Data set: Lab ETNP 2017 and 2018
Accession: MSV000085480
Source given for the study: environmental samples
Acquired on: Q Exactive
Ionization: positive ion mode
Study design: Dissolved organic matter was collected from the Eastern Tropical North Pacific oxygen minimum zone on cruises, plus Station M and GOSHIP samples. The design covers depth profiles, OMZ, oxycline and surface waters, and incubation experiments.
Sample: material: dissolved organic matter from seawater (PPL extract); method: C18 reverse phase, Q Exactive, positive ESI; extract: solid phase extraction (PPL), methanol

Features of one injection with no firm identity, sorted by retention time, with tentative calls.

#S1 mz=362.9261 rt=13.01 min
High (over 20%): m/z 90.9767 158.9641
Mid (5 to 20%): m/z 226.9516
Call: Likely inorganic or metal-containing ion. (p = 0.80)

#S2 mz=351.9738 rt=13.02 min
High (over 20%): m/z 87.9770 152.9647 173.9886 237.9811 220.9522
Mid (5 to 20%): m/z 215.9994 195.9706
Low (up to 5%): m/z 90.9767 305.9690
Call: Likely inorganic or metal-containing ion. (p = 0.80)

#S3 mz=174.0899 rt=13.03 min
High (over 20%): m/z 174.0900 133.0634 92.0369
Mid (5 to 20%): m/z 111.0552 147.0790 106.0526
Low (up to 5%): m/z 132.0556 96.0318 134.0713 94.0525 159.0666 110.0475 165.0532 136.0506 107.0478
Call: Precursor loses HCN to 147.0790. Small ions: 132.0556 C7H6N3+.

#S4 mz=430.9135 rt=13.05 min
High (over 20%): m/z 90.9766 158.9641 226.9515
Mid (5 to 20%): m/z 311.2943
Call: Likely salt cluster ion: C6H6O12Na7+. (p = 0.84)

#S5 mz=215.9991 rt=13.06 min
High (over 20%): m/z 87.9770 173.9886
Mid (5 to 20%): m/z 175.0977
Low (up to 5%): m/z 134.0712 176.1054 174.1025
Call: Likely inorganic or metal-containing ion. A better scan would help confirm this. (p = 0.78)

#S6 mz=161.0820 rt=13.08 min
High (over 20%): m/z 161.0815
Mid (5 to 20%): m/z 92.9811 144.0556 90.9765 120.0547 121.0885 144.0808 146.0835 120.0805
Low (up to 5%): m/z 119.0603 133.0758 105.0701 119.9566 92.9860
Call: Composition C8H9N4+; not identified further.

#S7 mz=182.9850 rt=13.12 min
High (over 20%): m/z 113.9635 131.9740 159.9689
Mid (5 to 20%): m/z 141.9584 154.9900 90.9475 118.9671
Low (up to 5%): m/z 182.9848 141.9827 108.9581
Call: Likely inorganic or metal-containing ion. (p = 0.80)

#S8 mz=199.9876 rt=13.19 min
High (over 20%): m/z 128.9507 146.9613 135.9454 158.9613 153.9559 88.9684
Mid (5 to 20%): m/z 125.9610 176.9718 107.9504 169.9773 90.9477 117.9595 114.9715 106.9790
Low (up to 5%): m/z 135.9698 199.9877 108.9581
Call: Likely inorganic or metal-containing ion. (p = 0.80)
